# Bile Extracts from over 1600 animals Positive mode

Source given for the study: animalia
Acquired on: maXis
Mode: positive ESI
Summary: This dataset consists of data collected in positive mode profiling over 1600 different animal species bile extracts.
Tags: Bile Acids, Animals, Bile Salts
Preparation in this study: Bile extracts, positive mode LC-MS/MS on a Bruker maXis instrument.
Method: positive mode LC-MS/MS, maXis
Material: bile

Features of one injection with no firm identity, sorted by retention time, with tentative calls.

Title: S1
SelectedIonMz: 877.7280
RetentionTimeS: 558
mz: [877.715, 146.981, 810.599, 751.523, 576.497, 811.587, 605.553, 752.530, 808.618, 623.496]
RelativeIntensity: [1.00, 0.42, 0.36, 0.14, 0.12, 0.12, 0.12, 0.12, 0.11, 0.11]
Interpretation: Ion formula probably C55H98NaO6+. Another ion of the same compound would help confirm this.

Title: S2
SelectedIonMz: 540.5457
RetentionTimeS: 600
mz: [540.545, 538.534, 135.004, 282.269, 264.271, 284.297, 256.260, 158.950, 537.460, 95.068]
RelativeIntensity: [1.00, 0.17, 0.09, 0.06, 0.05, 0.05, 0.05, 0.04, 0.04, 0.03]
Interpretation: Likely inorganic or metal-containing ion. A better scan would help confirm this. Estimated probability 0.78.

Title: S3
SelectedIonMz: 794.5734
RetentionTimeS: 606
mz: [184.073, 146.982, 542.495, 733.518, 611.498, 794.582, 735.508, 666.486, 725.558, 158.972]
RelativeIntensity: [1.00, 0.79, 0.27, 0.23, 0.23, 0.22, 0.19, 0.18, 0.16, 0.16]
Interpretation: Ion formula probably C45H81NO8P+.
Assigned peaks: 733.518 C43H74O7P+ loss of C2H7NO; 666.486 C38H69NO6P+; 542.495 C36H64NO2+; 184.073 C5H15NO4P+

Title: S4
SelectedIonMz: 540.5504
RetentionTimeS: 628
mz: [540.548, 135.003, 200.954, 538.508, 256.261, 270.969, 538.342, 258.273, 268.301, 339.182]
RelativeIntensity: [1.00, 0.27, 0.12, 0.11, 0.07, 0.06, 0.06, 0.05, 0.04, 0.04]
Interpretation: Likely inorganic or metal-containing ion. A better scan would help confirm this. Estimated probability 0.76.

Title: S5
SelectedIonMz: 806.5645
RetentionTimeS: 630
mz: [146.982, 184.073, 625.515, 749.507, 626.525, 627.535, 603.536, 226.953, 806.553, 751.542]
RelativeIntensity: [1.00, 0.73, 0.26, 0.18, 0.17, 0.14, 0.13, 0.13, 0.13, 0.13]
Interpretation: Ion formula probably C46H81NO8P+. Estimated probability 0.61.
Assigned peaks: 749.507 C43H74O8P+ loss of C3H7N; 627.535 C41H71O4+; 603.536 C39H71O4+; 184.073 C5H15NO4P+

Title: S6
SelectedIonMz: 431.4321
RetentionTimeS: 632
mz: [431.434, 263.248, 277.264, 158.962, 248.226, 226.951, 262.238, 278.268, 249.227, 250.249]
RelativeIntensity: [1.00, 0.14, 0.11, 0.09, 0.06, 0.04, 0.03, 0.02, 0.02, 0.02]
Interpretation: Unassigned.

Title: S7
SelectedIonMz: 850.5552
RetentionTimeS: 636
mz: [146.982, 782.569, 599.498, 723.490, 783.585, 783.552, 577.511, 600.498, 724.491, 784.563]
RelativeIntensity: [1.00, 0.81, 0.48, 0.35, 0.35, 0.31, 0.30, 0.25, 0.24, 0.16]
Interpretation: Ion formula probably C45H82NNaO10P+. Another ion of the same compound would help confirm this. Estimated probability 0.62.
Assigned peaks: 146.982 C2H5NaO4P+

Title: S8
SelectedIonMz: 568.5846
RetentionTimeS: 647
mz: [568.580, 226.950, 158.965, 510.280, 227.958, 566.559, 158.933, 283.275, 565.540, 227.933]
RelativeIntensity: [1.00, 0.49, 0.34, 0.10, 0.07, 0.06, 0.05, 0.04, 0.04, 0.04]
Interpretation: Likely inorganic or metal-containing ion. A better scan would help confirm this. Estimated probability 0.51.

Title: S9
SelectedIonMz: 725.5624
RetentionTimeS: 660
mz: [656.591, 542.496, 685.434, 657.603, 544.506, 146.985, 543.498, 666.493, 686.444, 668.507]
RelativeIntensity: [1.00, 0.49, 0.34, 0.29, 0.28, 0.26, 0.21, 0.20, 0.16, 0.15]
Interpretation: Precursor loses C3H9N to 666.493.

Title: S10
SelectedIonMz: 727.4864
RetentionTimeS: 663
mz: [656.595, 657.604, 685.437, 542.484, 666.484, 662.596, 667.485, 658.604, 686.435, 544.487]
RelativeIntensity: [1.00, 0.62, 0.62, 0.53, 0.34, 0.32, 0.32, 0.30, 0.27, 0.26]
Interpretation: Precursor loses C3H6 to 685.437.

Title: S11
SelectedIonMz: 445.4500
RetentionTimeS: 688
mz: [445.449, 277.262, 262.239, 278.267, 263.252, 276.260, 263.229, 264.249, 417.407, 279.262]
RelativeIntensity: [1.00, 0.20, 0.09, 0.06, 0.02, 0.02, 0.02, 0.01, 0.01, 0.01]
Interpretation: Ion formula probably C30H57N2+. Estimated probability 0.52.
Assigned peaks: 445.449 precursor; 277.262 C18H33N2+

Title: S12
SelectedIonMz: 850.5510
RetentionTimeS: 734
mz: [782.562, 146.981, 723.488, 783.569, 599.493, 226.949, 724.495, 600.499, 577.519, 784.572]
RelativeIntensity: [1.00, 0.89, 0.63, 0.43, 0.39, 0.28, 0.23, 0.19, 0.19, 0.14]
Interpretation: Ion formula probably C45H82NNaO10P+. Another ion of the same compound would help confirm this. Estimated probability 0.55.
Assigned peaks: 146.981 C2H5NaO4P+

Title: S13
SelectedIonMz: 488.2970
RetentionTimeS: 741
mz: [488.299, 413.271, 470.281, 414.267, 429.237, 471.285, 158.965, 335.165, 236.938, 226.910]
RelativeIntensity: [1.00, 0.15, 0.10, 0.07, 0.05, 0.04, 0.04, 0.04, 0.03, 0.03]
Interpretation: Likely glycocholic acid, CC(CCC(=O)NCC(=O)O)C1CCC2C3C(O)CC4CC(O)CCC4(C)C3CC(O)C12C or a close isomer (C26H43NO6, [M+Na]+).
